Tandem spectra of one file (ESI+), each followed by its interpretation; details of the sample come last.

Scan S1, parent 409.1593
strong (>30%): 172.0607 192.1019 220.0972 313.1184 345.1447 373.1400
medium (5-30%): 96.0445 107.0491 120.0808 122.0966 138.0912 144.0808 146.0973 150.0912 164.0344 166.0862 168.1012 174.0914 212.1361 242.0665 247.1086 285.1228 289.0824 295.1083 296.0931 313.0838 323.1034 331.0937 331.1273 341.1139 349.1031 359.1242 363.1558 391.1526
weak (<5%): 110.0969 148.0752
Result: Low-mass fragments fit 172.0607 C7H10NO4+, 150.0912 C9H12NO+, 144.0808 C10H10N+, 138.0912 C8H12NO+, 122.0966 C8H12N+, 120.0808 C8H10N+, 107.0491 C7H7O+, 96.0445 C5H6NO+. Often a marker: 120.0808 (phenylalanine immonium); isomers are possible. Formula: undetermined. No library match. RT = 124 s

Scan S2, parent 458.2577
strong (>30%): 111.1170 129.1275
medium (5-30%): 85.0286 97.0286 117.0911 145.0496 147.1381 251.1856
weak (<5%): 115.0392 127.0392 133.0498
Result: Formula candidates: C23H40NO6S+ 0.87. The first would be C23H39NO6S as [M+H]+. If C23H40NO6S+: assigned ions: 251.1856 C12H27O5+, 147.1381 C8H19O2+, 145.0496 C6H9O4+, 133.0498 C5H9O4+, 129.1275 C8H17O+, 127.0392 C6H7O3+, 117.0911 C6H13O2+, 115.0392 C5H7O3+, 111.1170 C8H15+, 97.0286 C5H5O2+, 85.0286 C4H5O2+. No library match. RT = 126 s

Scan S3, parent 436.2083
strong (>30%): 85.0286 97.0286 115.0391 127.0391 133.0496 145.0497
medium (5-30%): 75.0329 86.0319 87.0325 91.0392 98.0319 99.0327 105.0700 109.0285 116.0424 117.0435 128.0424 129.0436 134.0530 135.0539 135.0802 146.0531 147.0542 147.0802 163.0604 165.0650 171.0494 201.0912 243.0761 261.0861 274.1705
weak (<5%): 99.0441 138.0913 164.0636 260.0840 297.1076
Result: Low-mass fragments fit 163.0604 C6H11O5+, 145.0497 C6H9O4+, 135.0802 C9H11O+, 133.0496 C5H9O4+, 127.0391 C6H7O3+, 115.0391 C5H7O3+, 109.0285 C6H5O2+, 105.0700 C8H9+, 97.0286 C5H5O2+, 91.0392 C3H7O3+, 85.0286 C4H5O2+. Formula: undetermined. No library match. RT = 130 s

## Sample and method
Sample origin: Cucumis melo
Acquired on: Q Exactive
Material: leaf 5
Treatment: Pseudomonas 1606
Study: bacterized plants
